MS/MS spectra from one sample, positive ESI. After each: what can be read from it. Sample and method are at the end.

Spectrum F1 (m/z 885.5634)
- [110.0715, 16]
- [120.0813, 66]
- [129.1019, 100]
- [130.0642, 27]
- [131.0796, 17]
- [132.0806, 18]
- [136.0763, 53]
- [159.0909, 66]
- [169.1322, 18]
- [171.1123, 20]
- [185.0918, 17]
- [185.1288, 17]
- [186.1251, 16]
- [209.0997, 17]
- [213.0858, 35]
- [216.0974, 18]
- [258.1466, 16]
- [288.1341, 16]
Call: Small ions: 131.0796 C5H11N2O2+. RT = 422 s

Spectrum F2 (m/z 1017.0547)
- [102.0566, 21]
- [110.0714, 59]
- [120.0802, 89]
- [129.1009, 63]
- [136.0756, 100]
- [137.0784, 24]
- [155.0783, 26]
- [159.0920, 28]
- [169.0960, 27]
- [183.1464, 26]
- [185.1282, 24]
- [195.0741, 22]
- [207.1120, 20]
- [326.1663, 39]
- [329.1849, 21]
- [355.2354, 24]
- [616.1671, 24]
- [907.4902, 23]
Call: Small ions: 102.0566 C4H8NO2+. RT = 455 s

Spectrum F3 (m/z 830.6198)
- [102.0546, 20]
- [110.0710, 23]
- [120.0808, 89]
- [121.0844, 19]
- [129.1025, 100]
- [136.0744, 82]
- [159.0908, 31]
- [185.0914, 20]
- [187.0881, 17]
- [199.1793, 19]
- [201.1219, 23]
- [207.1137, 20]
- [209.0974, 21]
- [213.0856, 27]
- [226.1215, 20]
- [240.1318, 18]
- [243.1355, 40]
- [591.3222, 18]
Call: Small ions: 102.0546 C4H8NO2+. RT = 462 s

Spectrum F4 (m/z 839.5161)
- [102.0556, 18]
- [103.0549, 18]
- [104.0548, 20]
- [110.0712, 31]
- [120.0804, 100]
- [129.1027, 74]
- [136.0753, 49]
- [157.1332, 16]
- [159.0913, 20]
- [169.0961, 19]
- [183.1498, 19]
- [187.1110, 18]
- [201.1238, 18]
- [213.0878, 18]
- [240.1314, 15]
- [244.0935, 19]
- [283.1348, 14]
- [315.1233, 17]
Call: Small ions: 102.0556 C4H8NO2+. RT = 463 s

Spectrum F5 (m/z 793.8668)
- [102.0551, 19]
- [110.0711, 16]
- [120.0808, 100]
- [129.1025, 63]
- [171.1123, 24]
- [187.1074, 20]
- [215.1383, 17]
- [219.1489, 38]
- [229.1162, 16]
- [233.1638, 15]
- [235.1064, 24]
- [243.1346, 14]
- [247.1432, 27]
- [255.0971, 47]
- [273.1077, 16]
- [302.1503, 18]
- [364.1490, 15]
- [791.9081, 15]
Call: Small ions: 102.0551 C4H8NO2+. RT = 465 s

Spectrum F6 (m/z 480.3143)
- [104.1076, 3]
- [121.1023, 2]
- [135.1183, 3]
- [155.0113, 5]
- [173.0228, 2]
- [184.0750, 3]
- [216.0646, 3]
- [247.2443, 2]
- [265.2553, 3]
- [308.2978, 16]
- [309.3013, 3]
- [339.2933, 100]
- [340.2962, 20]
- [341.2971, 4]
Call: The ion is C23H47NO7P+. Some main peaks are unassigned, so the spectrum may be mixed. RT = 533 s

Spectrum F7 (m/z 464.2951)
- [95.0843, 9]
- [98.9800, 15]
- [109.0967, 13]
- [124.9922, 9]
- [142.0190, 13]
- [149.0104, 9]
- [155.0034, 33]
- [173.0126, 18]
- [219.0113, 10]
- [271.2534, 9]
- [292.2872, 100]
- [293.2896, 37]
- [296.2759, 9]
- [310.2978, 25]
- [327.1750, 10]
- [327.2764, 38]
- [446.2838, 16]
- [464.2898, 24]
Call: Neutral losses: H2O to 446.2838. RT = 542 s

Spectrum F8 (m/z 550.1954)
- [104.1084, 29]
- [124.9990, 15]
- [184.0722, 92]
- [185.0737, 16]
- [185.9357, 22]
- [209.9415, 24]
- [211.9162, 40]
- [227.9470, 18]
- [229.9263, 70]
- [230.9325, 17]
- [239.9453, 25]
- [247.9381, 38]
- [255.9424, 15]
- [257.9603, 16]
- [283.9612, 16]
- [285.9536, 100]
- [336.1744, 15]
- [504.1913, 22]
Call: Neutral losses: CH2O2 to 504.1913. Small ions: 104.1084 C5H14NO+. RT = 613 s

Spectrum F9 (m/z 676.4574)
- [125.0020, 5]
- [126.0030, 5] = CH4NO6+
- [135.1211, 5]
- [138.0552, 5] = C7H8NO2+
- [143.0844, 6] = C11H11+
- [184.0750, 100]
- [185.0737, 12]
- [186.0784, 5]
- [200.1457, 6]
- [201.0974, 5]
- [279.1102, 6]
- [338.1032, 6]
- [373.1727, 5]
- [398.0938, 5]
- [401.2653, 5] = C18H42O7P+
- [518.7947, 5]
- [575.2830, 5]
- [676.4545, 11] = C35H67NO9P+ precursor
Call: Ion formula probably C35H67NO9P+. RT = 615 s

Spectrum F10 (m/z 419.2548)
- [93.0596, 11]
- [98.9829, 29] = H4O4P+
- [108.0921, 10]
- [113.0003, 15] = CH6O4P+
- [155.0109, 100]
- [163.1865, 9]
- [164.9943, 9] = C4H6O5P+
- [168.0545, 8]
- [169.0169, 8]
- [169.0337, 14]
- [170.0265, 8]
- [176.9170, 11]
- [192.9569, 8]
- [203.9895, 9]
- [265.2514, 17] = C18H33O+
- [283.9906, 11]
- [309.0827, 9]
- [392.8129, 11]
Call: Ion formula probably C21H40O6P+. RT = 638 s.
Possible structures for C21H39O6P [M+H]+ (probability): CPA(18:1(9Z)/0:0), CCCCCCCCC=CCCCCCCCC(=O)OCC1COP(=O)(O)O1: 35%; CPA(18:1(11Z)/0:0), CCCCCCC=CCCCCCCCCCC(=O)OCC1COP(=O)(O)O1: 7%; other: 58%

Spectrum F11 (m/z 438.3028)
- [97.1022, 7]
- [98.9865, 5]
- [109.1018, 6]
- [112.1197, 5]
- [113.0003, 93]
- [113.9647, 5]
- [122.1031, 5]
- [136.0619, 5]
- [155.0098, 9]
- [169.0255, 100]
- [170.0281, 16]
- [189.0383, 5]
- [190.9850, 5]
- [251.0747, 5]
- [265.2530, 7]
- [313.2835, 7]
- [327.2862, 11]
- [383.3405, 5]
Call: Small ions: 109.1018 C8H13+, 97.1022 C7H13+. RT = 639 s

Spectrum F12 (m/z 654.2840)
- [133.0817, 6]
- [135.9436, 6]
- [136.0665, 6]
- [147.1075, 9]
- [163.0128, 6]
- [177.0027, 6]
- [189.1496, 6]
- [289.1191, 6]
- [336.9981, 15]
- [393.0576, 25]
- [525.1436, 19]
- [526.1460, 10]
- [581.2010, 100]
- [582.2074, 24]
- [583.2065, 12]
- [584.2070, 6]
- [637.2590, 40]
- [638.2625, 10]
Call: Neutral losses: NH3 to 637.2590. Ranked ion formulas (unconfirmed): C34H44N3O8S+, score 0.12. RT = 707 s

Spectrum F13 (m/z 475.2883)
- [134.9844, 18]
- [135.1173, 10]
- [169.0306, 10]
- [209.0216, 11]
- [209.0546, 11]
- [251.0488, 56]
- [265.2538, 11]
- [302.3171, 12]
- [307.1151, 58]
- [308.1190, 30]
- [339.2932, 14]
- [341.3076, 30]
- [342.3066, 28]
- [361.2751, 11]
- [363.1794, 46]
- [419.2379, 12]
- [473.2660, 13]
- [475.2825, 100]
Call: Small ions: 135.1173 C10H15+. RT = 722 s

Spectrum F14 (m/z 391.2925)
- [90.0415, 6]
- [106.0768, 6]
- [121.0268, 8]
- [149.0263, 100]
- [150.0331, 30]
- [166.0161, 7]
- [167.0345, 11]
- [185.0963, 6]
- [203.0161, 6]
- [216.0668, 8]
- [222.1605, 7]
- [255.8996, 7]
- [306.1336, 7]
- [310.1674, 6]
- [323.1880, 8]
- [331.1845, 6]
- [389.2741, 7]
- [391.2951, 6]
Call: Ranked ion formulas (unconfirmed): C23H39N2O3+, score 0.11. RT = 768 s

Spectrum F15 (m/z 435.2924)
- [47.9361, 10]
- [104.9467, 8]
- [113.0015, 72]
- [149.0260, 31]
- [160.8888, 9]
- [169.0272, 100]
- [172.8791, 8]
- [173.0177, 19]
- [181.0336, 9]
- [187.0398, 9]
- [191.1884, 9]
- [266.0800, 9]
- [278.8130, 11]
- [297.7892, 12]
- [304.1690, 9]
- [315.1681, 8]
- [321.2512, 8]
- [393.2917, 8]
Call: Unassigned. RT = 770 s

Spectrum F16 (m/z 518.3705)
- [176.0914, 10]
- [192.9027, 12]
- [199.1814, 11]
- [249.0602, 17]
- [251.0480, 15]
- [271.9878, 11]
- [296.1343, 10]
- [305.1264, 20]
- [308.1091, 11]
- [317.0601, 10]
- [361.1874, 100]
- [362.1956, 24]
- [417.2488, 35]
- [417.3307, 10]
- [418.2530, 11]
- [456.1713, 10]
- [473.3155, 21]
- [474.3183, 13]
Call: Neutral losses: C2H7N to 473.3155. Ranked ion formulas (unconfirmed): C27H52NO8+, score 0.12. RT = 775 s

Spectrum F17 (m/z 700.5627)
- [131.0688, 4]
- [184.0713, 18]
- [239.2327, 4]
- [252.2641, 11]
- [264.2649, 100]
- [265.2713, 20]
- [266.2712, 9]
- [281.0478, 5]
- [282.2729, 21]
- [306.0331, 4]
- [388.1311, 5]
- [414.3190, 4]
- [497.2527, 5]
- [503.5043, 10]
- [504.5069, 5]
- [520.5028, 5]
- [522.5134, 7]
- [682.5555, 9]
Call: Ion formula probably C40H78NO8+. A better scan would help confirm this. Some main peaks are unassigned, so the spectrum may be mixed. RT = 776 s

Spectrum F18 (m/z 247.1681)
- [107.0609, 10] = C6H7N2+
- [124.0879, 100] = C6H10N3+
- [125.0899, 12]
- [148.0876, 39] = C8H10N3+ (C4H9N3 lost)
- [165.1142, 13] = C8H13N4+ (C4H6N2 lost)
- [166.1148, 3]
- [189.1160, 6]
Call: Ion formula probably C12H19N6+. RT = 976 s

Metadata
Organism or sample type: Homo sapiens
Acquired on: maXis
Study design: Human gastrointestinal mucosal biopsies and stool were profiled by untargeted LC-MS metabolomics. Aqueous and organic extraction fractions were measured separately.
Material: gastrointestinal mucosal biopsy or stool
Method: aqueous extract, maXis
Title: Human dataset
MassIVE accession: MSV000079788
